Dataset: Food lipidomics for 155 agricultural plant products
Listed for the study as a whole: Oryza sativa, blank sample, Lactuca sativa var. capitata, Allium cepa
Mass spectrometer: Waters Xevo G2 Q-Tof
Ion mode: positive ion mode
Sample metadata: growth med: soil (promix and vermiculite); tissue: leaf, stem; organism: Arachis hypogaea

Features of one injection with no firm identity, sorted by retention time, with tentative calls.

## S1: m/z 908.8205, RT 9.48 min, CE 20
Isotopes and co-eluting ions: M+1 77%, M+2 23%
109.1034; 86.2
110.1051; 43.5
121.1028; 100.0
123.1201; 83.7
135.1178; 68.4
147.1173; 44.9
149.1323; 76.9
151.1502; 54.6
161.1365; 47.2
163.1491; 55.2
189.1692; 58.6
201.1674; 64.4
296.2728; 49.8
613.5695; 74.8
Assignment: Best ion formula, uncertain: C63H106NO2+. Much of the strong signal is not assigned to this ion.

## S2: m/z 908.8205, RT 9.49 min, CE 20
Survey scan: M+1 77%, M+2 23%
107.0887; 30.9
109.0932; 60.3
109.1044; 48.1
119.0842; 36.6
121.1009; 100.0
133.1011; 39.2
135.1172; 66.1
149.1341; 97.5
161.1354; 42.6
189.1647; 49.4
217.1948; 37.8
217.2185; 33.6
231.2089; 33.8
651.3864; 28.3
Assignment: Best ion formula, uncertain: C63H106NO2+.
Annotated peaks: m/z 231.2089 C17H27+; m/z 217.2185 C13H29O2+; m/z 217.1948 C16H25+; m/z 189.1647 C14H21+; m/z 149.1341 C11H17+; m/z 135.1172 C10H15+; m/z 133.1011 C10H13+; m/z 119.0842 C9H11+

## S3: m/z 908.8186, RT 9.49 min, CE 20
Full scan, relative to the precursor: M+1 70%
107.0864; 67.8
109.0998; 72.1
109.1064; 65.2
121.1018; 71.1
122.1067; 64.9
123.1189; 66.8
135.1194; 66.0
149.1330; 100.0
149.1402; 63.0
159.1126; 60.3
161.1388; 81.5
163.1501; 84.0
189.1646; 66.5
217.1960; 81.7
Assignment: Best ion formula, uncertain: C63H106NO2+.
Annotated peaks: m/z 217.1960 C16H25+; m/z 189.1646 C14H21+; m/z 149.1330 C11H17+; m/z 109.0998 C8H13+; m/z 107.0864 C8H11+

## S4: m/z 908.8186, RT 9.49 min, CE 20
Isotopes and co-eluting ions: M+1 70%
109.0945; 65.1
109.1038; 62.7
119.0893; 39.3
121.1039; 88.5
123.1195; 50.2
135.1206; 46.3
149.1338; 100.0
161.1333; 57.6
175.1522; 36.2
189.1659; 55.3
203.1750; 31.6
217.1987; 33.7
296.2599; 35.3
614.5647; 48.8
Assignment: Best ion formula, uncertain: C63H106NO2+. Much of the strong signal is not assigned to this ion.

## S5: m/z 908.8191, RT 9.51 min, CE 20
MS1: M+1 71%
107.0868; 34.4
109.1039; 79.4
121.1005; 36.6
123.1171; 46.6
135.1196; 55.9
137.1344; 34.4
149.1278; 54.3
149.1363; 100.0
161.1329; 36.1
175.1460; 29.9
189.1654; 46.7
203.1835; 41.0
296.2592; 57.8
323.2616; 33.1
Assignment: Best ion formula, uncertain: C63H106NO2+. Much of the strong signal is not assigned to this ion.

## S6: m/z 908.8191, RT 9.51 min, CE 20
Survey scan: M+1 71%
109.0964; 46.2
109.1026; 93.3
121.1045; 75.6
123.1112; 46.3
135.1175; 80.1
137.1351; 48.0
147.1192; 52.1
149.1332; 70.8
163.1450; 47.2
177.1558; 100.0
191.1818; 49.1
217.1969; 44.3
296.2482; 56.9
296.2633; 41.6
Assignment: Best ion formula, uncertain: C63H106NO2+. Much of the strong signal is not assigned to this ion.

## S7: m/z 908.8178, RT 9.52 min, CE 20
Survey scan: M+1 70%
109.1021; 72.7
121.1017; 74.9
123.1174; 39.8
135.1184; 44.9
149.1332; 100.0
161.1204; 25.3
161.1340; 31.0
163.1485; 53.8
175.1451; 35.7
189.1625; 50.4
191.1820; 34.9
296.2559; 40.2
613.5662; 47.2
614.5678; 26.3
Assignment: Best ion formula, uncertain: C63H106NO2+.
Annotated peaks: m/z 614.5678 C44H72N+; m/z 613.5662 C45H73+; m/z 296.2559 C18H34NO2+; m/z 189.1625 C14H21+; m/z 163.1485 C12H19+; m/z 161.1340 C12H17+; m/z 149.1332 C11H17+; m/z 135.1184 C10H15+; m/z 123.1174 C9H15+; m/z 109.1021 C8H13+

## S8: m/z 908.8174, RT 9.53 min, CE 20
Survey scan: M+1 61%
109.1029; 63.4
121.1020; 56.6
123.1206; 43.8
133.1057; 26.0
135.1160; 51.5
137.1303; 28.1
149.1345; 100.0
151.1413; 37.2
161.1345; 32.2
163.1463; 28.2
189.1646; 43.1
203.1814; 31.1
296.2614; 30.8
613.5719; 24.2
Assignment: By mass alone: 109.1029 C8H13+. Formula: undetermined. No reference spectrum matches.

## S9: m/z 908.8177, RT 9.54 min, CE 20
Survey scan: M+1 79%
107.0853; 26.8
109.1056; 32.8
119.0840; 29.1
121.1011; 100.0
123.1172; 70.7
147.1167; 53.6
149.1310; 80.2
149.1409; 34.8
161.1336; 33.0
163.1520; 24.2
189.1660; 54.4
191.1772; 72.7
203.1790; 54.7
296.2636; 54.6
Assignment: By mass alone: 149.1409 C5H17N4O+. Formula: undetermined. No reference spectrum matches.

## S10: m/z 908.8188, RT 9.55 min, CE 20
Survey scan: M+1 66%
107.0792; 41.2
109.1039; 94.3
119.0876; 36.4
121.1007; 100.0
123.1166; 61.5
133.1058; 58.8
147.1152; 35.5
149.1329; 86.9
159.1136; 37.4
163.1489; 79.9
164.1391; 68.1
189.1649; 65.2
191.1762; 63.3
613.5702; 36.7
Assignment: By mass alone: 163.1489 C12H19+, 149.1329 C11H17+. Formula: undetermined. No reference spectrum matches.

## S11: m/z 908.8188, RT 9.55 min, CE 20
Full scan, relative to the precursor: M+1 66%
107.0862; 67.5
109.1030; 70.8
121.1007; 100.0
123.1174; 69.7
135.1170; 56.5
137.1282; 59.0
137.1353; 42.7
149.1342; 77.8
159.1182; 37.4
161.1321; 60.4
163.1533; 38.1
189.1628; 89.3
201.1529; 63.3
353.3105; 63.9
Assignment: By mass alone: 149.1342 C11H17+, 123.1174 C9H15+, 107.0862 C8H11+. Formula: undetermined. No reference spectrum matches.

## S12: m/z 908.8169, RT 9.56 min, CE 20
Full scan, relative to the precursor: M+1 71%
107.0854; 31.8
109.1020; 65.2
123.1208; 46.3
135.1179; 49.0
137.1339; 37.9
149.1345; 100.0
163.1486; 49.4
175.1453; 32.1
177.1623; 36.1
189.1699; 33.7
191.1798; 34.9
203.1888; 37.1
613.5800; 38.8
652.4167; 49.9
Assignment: By mass alone: 163.1486 C12H19+, 137.1339 C10H17+, 135.1179 C10H15+, 109.1020 C8H13+. Formula: undetermined. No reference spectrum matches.

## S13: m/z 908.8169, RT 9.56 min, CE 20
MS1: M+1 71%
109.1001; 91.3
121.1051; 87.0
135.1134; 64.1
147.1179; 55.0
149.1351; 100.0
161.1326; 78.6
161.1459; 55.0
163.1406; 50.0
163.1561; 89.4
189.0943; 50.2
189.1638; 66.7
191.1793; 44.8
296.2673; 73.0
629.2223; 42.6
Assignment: By mass alone: 163.1561 C6H19N4O+. Formula: undetermined. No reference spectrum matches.

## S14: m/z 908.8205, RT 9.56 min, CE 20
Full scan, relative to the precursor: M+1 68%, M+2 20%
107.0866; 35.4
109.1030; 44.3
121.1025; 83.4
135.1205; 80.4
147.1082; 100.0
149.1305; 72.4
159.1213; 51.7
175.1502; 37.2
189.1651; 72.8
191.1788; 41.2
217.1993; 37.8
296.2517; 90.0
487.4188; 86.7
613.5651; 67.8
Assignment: Best ion formula, uncertain: C63H106NO2+.
Annotated peaks: m/z 613.5651 C45H73+; m/z 191.1788 C14H23+; m/z 189.1651 C14H21+; m/z 109.1030 C8H13+; m/z 107.0866 C8H11+

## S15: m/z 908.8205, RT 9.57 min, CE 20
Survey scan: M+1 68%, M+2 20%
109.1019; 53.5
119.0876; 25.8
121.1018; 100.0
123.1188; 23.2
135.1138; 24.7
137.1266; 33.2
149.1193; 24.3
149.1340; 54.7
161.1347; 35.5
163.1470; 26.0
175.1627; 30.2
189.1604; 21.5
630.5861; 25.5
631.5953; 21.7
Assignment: Best ion formula, uncertain: C63H106NO2+.
Annotated peaks: m/z 163.1470 C12H19+; m/z 149.1340 C11H17+; m/z 109.1019 C8H13+

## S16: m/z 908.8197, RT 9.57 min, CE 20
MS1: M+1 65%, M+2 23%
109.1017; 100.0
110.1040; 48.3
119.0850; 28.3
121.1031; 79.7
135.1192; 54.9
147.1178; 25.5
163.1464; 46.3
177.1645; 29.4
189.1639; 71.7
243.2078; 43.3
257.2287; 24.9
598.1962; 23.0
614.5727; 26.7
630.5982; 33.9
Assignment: By mass alone: 109.1017 C8H13+. Formula: undetermined. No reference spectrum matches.

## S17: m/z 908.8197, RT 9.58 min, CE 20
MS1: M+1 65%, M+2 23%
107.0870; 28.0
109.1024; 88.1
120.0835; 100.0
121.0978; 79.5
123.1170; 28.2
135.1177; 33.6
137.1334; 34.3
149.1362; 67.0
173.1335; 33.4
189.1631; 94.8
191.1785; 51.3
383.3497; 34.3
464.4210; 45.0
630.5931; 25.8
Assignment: By mass alone: 137.1334 C10H17+, 135.1177 C10H15+, 109.1024 C8H13+, 107.0870 C8H11+. Formula: undetermined. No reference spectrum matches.

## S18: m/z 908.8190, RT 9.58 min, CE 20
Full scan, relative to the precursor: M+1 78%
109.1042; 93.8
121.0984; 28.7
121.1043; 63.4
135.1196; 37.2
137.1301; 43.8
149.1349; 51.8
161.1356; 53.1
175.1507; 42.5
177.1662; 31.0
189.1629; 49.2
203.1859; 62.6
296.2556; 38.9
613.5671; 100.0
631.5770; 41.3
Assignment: Best ion formula, uncertain: C63H106NO2+. Much of the strong signal is not assigned to this ion.

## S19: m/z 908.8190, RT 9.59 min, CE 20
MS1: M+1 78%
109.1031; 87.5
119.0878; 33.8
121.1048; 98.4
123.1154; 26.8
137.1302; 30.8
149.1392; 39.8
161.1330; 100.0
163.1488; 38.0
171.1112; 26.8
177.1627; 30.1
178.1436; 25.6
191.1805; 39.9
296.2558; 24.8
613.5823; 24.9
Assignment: Best ion formula, uncertain: C63H106NO2+. Much of the strong signal is not assigned to this ion.

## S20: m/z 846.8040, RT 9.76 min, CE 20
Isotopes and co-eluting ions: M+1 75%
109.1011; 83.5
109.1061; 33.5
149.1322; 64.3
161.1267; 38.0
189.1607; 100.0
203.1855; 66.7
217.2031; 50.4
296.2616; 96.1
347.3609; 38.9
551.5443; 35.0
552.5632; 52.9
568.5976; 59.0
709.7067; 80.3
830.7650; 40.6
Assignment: Formula: undetermined. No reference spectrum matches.

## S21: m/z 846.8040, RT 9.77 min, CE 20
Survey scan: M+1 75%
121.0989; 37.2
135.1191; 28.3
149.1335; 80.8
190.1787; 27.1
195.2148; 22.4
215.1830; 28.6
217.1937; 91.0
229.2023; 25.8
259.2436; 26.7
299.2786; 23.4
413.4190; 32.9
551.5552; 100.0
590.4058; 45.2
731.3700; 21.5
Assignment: By mass alone: 149.1335 C11H17+. Formula: undetermined. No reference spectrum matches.

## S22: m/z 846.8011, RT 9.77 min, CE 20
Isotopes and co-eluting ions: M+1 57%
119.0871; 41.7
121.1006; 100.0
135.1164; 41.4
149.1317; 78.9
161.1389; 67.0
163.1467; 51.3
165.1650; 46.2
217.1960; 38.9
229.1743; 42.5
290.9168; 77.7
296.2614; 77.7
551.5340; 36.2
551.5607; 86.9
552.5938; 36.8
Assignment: By mass alone: 165.1650 C12H21+, 161.1389 C6H17N4O+. Formula: undetermined. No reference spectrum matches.

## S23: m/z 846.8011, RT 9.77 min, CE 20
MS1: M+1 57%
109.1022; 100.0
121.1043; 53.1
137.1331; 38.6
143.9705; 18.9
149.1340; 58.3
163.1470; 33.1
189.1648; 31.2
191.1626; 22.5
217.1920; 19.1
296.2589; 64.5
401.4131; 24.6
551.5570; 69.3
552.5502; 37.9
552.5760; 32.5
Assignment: By mass alone: 149.1340 C11H17+, 137.1331 C10H17+, 109.1022 C8H13+. Formula: undetermined. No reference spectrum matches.

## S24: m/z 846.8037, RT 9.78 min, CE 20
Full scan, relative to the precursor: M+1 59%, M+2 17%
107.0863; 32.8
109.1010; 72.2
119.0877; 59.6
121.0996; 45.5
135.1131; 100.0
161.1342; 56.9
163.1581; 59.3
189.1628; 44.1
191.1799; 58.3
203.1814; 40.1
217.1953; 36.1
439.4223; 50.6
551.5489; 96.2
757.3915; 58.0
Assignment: By mass alone: 107.0863 C8H11+. Formula: undetermined. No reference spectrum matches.

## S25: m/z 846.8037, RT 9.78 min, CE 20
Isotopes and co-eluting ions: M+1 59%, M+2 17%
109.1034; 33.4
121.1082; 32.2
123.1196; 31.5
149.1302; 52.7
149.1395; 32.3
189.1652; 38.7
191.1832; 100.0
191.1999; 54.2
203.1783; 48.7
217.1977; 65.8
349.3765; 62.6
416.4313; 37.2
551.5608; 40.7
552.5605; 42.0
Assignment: By mass alone: 149.1395 C5H17N4O+. Formula: undetermined. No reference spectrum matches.

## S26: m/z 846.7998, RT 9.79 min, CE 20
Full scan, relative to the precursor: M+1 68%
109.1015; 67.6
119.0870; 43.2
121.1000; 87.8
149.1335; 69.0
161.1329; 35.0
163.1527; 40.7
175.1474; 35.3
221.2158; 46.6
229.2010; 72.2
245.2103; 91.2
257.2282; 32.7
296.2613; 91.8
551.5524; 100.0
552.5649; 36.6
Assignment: By mass alone: 161.1329 C12H17+, 149.1335 C11H17+, 109.1015 C8H13+. Formula: undetermined. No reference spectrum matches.

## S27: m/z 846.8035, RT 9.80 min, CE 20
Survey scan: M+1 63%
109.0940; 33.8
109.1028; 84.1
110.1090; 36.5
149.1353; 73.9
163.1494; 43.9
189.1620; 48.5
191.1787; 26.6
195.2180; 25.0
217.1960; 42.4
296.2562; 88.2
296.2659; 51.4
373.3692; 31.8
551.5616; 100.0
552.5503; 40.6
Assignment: By mass alone: 163.1494 C12H19+, 109.1028 C8H13+. Formula: undetermined. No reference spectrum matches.

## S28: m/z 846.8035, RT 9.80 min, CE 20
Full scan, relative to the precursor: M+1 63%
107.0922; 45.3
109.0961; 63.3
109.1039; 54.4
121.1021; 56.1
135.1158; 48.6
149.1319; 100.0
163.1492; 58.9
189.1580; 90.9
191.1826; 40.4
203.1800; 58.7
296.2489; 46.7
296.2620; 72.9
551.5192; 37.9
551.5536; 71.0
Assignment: By mass alone: 163.1492 C12H19+. Formula: undetermined. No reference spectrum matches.

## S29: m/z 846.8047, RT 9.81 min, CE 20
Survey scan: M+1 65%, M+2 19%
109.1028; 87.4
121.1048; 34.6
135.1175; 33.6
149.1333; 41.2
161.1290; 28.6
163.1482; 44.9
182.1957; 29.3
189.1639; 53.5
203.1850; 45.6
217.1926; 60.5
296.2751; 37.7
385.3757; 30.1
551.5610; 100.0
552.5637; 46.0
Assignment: By mass alone: 149.1333 C11H17+, 135.1175 C10H15+, 109.1028 C8H13+. Formula: undetermined. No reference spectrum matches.
